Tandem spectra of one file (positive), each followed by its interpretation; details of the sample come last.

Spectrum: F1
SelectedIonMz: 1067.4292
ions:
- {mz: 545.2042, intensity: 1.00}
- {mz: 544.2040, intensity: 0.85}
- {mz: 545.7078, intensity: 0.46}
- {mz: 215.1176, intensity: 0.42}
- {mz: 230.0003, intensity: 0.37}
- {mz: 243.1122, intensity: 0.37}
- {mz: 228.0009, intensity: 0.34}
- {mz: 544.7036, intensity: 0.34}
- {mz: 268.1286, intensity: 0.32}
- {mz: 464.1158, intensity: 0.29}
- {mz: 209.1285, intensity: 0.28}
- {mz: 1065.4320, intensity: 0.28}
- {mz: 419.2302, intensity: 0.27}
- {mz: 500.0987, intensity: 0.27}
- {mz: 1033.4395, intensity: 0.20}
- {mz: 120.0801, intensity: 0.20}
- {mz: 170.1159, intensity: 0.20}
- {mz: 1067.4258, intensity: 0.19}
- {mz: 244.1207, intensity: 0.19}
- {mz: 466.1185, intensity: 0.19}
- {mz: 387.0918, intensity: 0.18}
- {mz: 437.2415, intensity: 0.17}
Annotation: Neutral losses: H2S to 1033.4395. Fragments with one fitting formula: 120.0801 C8H10N+. Commonly read as 120.0801 (phenylalanine immonium), though other structures fit. RT = 205 s

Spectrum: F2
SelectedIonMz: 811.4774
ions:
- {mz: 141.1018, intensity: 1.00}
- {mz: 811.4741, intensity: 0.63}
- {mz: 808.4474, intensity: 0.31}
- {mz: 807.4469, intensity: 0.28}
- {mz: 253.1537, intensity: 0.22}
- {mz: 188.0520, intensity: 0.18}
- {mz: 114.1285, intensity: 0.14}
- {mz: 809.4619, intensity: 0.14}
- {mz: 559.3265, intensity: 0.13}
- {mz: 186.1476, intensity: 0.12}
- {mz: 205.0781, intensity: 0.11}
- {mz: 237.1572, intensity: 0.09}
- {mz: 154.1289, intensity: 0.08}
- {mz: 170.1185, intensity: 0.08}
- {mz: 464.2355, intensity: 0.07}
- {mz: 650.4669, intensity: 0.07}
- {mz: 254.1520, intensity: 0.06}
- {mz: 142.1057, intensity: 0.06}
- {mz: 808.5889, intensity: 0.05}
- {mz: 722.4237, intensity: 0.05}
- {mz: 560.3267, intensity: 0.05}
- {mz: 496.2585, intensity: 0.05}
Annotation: Fragments with one fitting formula: 170.1185 C9H16NO2+, 114.1285 C7H16N+. RT = 208 s

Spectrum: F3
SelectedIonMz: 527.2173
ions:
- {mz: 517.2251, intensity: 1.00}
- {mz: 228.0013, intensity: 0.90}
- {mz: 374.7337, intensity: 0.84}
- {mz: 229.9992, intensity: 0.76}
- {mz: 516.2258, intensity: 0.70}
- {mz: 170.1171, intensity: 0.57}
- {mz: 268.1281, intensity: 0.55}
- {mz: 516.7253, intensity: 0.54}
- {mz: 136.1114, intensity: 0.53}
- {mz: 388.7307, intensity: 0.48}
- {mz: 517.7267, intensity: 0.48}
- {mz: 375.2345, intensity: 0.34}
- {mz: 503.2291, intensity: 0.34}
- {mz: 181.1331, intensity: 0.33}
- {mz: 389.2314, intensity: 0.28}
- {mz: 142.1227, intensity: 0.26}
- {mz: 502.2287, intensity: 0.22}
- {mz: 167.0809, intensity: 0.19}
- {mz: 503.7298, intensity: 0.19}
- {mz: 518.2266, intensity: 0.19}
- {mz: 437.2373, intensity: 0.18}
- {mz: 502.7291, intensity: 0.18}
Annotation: Fragments with one fitting formula: 136.1114 C9H14N+. RT = 208 s

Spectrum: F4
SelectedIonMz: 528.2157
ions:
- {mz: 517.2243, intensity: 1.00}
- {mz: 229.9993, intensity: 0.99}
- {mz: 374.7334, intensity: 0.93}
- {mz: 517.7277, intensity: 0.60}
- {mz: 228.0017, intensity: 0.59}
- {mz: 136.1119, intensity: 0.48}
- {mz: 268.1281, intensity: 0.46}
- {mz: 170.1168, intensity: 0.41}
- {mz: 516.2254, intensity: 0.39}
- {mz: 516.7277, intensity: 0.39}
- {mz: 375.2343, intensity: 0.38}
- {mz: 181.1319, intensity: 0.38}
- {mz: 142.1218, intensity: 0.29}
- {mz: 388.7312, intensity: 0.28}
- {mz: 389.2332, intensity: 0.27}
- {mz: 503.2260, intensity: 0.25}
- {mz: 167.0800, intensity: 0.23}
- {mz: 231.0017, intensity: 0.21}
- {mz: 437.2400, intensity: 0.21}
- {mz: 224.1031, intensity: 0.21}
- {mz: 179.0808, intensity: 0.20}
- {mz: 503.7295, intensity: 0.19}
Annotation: Fragments with one fitting formula: 136.1119 C9H14N+. RT = 210 s

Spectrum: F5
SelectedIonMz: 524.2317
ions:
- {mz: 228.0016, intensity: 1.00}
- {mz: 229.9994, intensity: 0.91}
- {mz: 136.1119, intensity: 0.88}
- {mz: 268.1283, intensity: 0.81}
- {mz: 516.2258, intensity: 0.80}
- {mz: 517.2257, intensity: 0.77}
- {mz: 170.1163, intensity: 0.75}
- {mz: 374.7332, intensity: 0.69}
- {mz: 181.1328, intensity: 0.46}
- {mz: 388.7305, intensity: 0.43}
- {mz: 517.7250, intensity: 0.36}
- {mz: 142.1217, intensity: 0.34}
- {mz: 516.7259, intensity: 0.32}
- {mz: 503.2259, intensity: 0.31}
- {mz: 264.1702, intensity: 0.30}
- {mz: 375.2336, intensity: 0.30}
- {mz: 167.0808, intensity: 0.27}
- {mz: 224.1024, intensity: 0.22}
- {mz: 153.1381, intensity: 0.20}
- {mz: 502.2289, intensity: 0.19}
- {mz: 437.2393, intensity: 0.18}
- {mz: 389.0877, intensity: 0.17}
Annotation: Fragments with one fitting formula: 153.1381 C9H17N2+, 136.1119 C9H14N+. RT = 210 s

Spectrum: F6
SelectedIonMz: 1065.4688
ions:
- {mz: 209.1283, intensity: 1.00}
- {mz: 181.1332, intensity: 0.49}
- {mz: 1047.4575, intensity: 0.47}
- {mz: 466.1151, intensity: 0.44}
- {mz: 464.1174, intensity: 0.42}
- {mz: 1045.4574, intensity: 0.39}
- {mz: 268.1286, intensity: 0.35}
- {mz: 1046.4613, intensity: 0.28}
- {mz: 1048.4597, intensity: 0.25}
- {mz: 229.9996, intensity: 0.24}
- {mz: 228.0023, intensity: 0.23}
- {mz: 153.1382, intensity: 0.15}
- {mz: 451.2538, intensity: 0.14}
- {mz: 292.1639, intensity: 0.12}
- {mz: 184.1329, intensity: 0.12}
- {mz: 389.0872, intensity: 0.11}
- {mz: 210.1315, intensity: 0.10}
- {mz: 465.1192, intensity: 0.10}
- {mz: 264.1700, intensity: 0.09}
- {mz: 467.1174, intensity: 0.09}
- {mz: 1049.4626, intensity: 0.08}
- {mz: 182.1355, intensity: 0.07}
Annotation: Neutral losses: H2O to 1047.4575, HF to 1045.4574. Fragments with one fitting formula: 153.1382 C9H17N2+. RT = 212 s

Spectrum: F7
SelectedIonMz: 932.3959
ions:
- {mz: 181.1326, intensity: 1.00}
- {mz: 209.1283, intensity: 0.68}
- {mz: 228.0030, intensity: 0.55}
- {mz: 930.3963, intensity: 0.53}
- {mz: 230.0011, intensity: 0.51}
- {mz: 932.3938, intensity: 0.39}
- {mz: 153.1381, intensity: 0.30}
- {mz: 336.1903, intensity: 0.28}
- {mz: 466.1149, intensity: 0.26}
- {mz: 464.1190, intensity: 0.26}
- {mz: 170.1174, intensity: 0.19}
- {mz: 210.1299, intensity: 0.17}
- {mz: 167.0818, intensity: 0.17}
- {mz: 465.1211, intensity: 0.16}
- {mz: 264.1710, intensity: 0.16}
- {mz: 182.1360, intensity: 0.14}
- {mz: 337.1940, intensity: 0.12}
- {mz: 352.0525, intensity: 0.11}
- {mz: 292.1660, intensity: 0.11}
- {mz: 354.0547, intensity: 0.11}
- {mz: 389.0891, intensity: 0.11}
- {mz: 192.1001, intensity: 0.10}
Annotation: Fragments with one fitting formula: 153.1381 C9H17N2+. RT = 213 s

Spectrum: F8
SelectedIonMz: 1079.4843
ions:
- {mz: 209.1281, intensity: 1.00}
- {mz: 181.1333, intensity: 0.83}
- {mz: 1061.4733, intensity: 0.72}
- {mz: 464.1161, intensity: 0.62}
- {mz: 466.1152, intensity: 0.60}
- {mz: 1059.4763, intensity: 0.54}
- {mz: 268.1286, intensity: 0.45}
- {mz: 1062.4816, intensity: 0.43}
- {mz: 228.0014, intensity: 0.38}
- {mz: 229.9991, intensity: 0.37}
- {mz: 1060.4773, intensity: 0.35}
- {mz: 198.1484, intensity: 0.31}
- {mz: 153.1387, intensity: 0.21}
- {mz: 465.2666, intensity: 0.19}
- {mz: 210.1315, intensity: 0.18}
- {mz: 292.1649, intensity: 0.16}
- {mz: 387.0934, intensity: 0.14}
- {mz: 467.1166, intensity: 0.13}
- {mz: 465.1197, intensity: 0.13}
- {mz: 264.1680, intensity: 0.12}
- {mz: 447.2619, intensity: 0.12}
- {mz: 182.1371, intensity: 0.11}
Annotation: Neutral losses: H2O to 1061.4733, HF to 1059.4763. Fragments with one fitting formula: 153.1387 C9H17N2+. RT = 223 s

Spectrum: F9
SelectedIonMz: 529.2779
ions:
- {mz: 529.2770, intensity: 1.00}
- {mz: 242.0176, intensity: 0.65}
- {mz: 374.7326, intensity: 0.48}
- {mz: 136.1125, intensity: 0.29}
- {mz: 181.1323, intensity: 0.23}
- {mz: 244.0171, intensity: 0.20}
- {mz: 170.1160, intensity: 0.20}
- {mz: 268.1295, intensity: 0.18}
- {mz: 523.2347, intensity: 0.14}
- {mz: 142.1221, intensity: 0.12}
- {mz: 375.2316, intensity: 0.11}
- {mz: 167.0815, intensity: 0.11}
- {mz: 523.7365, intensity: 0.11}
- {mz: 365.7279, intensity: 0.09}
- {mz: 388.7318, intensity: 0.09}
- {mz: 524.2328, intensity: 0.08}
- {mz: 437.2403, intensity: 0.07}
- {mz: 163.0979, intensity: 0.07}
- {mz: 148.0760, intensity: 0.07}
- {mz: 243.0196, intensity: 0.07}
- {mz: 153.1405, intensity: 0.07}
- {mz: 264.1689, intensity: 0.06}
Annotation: Fragments with one fitting formula: 136.1125 C9H14N+. RT = 230 s

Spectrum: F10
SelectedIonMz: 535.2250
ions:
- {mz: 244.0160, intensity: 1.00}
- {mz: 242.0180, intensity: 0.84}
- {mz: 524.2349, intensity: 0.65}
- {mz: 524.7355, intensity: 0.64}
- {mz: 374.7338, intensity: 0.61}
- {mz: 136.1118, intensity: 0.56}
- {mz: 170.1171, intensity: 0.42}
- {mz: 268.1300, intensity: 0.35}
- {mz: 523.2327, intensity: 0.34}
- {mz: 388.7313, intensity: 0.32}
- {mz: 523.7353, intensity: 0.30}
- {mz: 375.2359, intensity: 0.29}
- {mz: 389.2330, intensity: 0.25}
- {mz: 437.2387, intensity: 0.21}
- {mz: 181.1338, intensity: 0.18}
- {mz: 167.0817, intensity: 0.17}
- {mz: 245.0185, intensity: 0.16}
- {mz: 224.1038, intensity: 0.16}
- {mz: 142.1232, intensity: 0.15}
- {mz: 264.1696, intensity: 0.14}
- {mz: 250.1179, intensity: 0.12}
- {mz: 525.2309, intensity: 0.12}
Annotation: Fragments with one fitting formula: 142.1232 C8H16NO+, 136.1118 C9H14N+. RT = 231 s

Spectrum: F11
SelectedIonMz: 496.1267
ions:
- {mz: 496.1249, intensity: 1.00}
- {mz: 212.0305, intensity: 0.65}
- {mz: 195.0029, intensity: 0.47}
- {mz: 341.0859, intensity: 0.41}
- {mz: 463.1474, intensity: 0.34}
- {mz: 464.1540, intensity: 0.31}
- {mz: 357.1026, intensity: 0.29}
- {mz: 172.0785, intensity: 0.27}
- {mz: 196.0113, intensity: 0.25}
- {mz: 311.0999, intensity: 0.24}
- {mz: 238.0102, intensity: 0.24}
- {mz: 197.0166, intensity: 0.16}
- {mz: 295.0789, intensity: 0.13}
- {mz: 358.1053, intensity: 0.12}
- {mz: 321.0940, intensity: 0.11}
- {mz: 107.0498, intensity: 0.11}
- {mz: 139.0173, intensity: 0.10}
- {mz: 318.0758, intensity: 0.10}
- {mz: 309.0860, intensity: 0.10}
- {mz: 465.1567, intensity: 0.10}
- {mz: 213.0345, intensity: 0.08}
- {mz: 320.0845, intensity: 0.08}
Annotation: Fragments with one fitting formula: 107.0498 C7H7O+. RT = 237 s

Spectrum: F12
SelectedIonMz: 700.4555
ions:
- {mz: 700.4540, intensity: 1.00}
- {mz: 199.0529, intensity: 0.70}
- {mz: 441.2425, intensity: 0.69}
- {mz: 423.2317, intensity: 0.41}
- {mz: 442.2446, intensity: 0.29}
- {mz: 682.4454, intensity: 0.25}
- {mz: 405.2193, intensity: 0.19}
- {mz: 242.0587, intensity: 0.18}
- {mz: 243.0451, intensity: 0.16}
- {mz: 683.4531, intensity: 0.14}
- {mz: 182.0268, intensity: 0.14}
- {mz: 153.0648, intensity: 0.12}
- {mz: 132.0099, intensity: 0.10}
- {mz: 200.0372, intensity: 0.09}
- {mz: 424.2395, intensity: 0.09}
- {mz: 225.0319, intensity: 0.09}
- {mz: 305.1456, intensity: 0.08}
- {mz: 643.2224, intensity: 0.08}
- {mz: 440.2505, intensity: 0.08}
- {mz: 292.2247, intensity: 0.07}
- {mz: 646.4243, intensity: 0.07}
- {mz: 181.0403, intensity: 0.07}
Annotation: Candidate ion formulas, none certain: C36H66N3O8S+, score 0.11. Neutral losses: H2O to 682.4454, 3 H2O to 646.4243. RT = 240 s

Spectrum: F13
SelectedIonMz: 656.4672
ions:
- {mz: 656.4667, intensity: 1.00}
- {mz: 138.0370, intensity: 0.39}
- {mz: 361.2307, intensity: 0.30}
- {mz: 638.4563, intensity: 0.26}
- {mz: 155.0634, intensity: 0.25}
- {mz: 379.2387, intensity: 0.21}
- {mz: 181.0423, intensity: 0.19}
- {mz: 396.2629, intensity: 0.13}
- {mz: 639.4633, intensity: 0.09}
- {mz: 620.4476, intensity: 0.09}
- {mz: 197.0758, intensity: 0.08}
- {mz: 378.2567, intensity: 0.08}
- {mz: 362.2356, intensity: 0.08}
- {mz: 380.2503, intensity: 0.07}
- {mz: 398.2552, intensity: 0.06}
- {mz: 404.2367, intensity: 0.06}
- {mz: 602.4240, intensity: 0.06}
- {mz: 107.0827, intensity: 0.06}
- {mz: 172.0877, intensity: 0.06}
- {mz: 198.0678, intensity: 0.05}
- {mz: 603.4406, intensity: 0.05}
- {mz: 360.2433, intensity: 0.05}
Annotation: Neutral losses: H2O to 638.4563, 2 H2O to 620.4476. RT = 249 s

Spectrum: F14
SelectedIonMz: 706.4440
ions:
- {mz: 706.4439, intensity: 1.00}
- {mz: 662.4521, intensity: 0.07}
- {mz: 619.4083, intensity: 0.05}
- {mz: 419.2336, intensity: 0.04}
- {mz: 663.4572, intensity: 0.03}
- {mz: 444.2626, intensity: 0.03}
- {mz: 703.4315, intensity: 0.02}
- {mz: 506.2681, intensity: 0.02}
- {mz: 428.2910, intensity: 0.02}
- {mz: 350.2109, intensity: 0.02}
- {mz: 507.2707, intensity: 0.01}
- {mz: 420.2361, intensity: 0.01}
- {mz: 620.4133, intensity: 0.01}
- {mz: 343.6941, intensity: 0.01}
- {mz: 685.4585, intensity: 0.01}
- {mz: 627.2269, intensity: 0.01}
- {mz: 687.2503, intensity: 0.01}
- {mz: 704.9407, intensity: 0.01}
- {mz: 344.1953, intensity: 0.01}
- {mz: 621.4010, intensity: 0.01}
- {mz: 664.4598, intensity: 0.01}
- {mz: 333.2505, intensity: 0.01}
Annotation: Candidate ion formulas, none certain: C39H65NO8P+, score 0.13. Neutral losses: CO2 to 662.4521. RT = 259 s

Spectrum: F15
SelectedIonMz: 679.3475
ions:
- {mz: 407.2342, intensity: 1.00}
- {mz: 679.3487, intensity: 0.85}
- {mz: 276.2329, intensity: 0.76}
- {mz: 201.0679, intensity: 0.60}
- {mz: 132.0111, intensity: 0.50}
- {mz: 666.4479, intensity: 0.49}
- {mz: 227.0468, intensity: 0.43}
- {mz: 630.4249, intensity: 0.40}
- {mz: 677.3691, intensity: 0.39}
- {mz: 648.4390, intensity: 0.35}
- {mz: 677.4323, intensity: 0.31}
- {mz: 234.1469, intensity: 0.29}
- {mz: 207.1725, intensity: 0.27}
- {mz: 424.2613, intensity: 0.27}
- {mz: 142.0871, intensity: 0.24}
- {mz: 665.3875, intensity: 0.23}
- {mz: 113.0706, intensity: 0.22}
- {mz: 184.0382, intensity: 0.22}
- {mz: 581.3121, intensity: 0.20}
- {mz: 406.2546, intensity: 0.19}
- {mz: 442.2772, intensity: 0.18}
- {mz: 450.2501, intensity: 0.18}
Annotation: Fragments with one fitting formula: 142.0871 C7H12NO2+, 113.0706 C5H9N2O+. RT = 267 s

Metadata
Species: Cyanobacteria
Acquired on: maXis
Study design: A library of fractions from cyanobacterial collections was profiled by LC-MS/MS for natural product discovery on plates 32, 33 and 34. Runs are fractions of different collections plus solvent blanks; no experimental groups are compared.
Data set: Cyanobacteria Plate 32 33 34
